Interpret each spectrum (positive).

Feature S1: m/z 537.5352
186.095	4
254.246	4
256.263	8	C16H34NO+
281.295	23	C18H37N2+
282.280	100	C18H36NO+
283.283	24
299.308	18
311.293	9	C20H39O2+
What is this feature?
Ion C34H69N2O2+, likely [M+H]+ of C34H68N2O2; structure open. A better scan would help confirm this. Estimated probability 0.76. Elutes at 10.8 min.
Candidates for C34H68N2O2 [M+H]+, with the chance of each: 0.27 N-[2-(hexadecanoylamino)ethyl]hexadecanamide, CCCCCCCCCCCCCCCC(=O)NCCNC(=O)CCCCCCCCCCCCCCC; 0.04 2-hexyl-N-[2-(2-hexyldecanoylamino)ethyl]decanamide, CCCCCCCCC(CCCCCC)C(=O)NCCNC(=O)C(CCCCCC)CCCCCCCC; 0.69 something else

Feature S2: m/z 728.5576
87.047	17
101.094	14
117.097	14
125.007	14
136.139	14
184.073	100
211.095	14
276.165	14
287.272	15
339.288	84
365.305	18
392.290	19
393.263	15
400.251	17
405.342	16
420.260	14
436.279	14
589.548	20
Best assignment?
Ion formula probably C41H79NO7P+. Elutes at 9.4 min.

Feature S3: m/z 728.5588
111.080	11	C7H11O+
125.002	22
140.033	10
141.053	11
184.074	100	C5H15NO4P+
184.105	11
248.286	10
305.323	12
315.224	12
339.290	27	C21H39O3+
340.294	13
365.305	11	C23H41O3+
391.293	17
392.281	17	C23H38NO4+
570.352	14
589.559	16	C39H73O3+
699.488	11
725.470	15
Which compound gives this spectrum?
Ion formula probably C41H79NO7P+. Estimated probability 0.75. Elutes at 9.2 min.

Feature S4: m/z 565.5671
126.038	7
149.058	7
177.850	7
281.296	20	C18H37N2+
282.280	79	C18H36NO+
283.282	21
299.308	9
300.312	8
309.326	17	C20H41N2+
310.312	100	C20H40NO+
311.312	23
327.341	23
327.379	8
328.341	10
393.285	12
548.549	7
563.379	7
565.568	10	C36H73N2O2+ precursor
Annotation?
Ion formula probably C36H73N2O2+. Estimated probability 0.78. Elutes at 10.9 min.
Candidates for C36H72N2O2 [M+H]+, with the chance of each: 0.19 N-[2-(hexadecanoylamino)ethyl]octadecanamide, CCCCCCCCCCCCCCCCCC(=O)NCCNC(=O)CCCCCCCCCCCCCCC; 0.15 N-[4-(hexadecanoylamino)butyl]hexadecanamide, CCCCCCCCCCCCCCCC(=O)NCCCCNC(=O)CCCCCCCCCCCCCCC; 0.66 something else

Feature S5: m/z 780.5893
119.087	10
121.976	10
140.068	10
177.165	18
184.077	10	C12H10NO+
211.243	10	C15H31+
249.145	10
321.033	10
333.238	10
378.898	11
389.303	100	C25H41O3+
390.306	13
391.322	18	C25H43O3+
392.295	16	C27H38NO+
561.920	15
577.522	15
633.093	10
639.565	10
What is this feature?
Ion formula probably C45H83NO7P+. Estimated probability 0.89. Elutes at 8.1 min.

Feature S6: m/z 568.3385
104.109	30
105.107	11
119.087	11
125.005	11
147.118	12
158.035	11	C10H6O2+•
181.050	10	C9H9O4+
184.026	13
184.073	100	C5H15NO4P+
212.119	10
220.108	12
258.116	12
280.124	13
320.203	12
336.191	12
505.736	11
550.320	15
568.334	21	C30H51NO7P+ precursor
Identity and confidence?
A weak lead: LPC 22:6, C30H50NO7P, [M+H]+. Estimated probability 0.57. Elutes at 6.6 min.

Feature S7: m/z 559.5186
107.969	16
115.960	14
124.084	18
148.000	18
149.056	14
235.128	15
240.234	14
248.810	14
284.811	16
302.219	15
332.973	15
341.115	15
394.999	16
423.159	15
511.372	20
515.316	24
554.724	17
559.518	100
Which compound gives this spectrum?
Ion formula probably C34H68N2NaO2+. Another ion of the same compound would help confirm this. Some main peaks are unassigned, so the spectrum may be mixed. Elutes at 10.7 min.

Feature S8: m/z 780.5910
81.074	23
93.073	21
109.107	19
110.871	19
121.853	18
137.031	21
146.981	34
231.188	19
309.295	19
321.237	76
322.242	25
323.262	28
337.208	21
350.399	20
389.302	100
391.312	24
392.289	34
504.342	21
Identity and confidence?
Ion formula probably C45H83NO7P+. Elutes at 7.8 min.

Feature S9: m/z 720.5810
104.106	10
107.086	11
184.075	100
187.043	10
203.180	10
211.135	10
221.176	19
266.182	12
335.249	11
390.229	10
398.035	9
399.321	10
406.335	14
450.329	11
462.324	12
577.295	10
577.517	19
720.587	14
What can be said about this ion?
Fragments with one fitting formula: 107.086 C8H11+, 104.106 C5H14NO+. Elutes at 8.9 min.

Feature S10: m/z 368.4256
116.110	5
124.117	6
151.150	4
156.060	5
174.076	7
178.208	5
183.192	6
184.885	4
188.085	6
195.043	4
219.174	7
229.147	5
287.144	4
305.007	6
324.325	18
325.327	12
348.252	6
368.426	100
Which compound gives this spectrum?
Ion formula probably C25H54N+. A better scan would help confirm this. Elutes at 10.2 min.

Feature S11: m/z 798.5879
309.259	7	C23H33+
355.264	22	C24H35O2+
356.266	6
373.275	55	C24H37O3+
374.276	22
375.276	4
391.285	100	C24H39O4+
392.288	39
393.289	6
408.312	13	C24H42NO4+
413.268	68	C26H37O4+
414.267	5
Identity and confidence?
Ion formula probably C48H80NO8+. Another ion of the same compound would help confirm this. Estimated probability 0.86. Elutes at 6.0 min.

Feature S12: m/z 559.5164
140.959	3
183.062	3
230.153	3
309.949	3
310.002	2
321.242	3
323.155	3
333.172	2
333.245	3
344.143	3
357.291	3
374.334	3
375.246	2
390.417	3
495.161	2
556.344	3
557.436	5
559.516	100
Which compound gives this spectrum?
Ion formula probably C34H68N2NaO2+. Another ion of the same compound would help confirm this. Elutes at 10.8 min.

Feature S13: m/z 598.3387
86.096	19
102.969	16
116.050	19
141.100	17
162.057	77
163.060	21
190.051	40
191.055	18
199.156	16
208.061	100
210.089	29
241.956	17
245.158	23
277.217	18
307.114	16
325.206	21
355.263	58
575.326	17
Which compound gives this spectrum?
Fragments with one fitting formula: 116.050 C8H6N+, 86.096 C5H12N+. Elutes at 6.3 min.

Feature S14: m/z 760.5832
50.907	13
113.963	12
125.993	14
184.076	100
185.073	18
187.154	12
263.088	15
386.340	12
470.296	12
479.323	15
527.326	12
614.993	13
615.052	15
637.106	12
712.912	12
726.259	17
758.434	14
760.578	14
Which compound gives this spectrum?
Likely the lipid PC 34:1 (C42H82NO8P, [M+H]+). Elutes at 6.7 min.

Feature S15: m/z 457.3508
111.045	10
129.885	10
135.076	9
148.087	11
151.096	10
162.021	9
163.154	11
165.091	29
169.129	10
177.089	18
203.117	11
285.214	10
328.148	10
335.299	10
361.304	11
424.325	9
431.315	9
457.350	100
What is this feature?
Fragments with one fitting formula: 148.087 C8H10N3+, 111.045 C6H7O2+. Elutes at 8.6 min.

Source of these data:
Source: Mus musculus
Instrument: maXis
This injection: extract: ethanol-water (9:1); health: healthy; genotype: specific pathogen free; method: extraction ethanol-water (9:1); C18 positive ESI; sex: female
Study: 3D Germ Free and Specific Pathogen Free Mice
Keywords: mouse
